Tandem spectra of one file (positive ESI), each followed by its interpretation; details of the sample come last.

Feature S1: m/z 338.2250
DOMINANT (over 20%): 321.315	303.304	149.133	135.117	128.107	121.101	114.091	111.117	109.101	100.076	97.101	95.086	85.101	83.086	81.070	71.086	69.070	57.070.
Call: Tentative formulas, best first: C19H33NO2P+ 0.37. Small ions: 149.133 C11H17+, 135.117 C10H15+, 128.107 C7H14NO+, 121.101 C9H13+, 114.091 C6H12NO+, 111.117 C8H15+, 109.101 C8H13+, 100.076 C5H10NO+, 97.101 C7H13+, 95.086 C7H11+, 85.101 C6H13+, 83.086 C6H11+, 81.070 C6H9+, 71.086 C5H11+, 69.070 C5H9+, 57.070 C4H9+. tR 23.6 min.

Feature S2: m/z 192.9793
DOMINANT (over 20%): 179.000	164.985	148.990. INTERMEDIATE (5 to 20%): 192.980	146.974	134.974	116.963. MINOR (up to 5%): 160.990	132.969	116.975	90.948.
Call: Probably not a sample metabolite as such: iron adduct ion, FeC4H9O5+. Confidence 0.92. tR 25.4 min.

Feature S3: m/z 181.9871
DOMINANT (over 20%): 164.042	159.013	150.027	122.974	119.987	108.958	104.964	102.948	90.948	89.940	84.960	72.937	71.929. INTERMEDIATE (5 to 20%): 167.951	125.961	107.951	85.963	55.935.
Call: Reads as inorganic or metal-containing ion. Confidence 0.80. tR 25.5 min.

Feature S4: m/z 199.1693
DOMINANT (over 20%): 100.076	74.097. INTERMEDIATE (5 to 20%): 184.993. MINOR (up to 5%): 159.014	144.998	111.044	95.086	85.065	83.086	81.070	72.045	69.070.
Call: Ion C12H23O2+, likely [M+H]+ of C12H22O2; structure open. Much of the strong signal is not assigned to this ion. tR 26.8 min.

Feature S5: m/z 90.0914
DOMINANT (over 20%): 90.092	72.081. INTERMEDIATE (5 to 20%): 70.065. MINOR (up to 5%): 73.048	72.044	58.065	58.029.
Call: [M+H]+ of C4H11NO, probably Dimethylethanolamine, CN(C)CCO. Class: Organonitrogen compounds. Confidence 0.77. tR 26.1 min.
Candidates for C4H11NO [M+H]+, with the chance of each: Dimethylethanolamine, CN(C)CCO 0.77; not listed 0.23
Peak formulas, by exact mass: m/z 72.081 C4H10N+ (loss of H2O); m/z 90.092 C4H12NO+ precursor

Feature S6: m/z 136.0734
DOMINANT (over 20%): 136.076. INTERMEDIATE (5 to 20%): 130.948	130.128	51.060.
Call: Tentative composition C6H11NNaO+. tR 22.2 min.

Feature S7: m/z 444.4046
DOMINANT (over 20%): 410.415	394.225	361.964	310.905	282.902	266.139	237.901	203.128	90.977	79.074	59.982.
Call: Ion C26H54NO4+, likely [M+NH4]+ of C26H50O4; structure open. tR 24.2 min.

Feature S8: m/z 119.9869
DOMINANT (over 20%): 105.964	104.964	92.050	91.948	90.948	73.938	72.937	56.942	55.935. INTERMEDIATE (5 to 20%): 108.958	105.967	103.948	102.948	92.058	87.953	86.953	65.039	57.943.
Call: Reads as inorganic or metal-containing ion. Confidence 0.80. tR 25.4 min.

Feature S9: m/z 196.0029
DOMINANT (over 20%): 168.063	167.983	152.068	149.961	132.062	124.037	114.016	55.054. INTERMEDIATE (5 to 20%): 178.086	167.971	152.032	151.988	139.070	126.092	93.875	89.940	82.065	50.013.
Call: Probably not a sample metabolite as such: iron adduct ion, FeC4H12O5+. A better scan would help confirm this. Confidence 0.95. tR 30.0 min.

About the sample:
Acquired on: Q Exactive HF
Study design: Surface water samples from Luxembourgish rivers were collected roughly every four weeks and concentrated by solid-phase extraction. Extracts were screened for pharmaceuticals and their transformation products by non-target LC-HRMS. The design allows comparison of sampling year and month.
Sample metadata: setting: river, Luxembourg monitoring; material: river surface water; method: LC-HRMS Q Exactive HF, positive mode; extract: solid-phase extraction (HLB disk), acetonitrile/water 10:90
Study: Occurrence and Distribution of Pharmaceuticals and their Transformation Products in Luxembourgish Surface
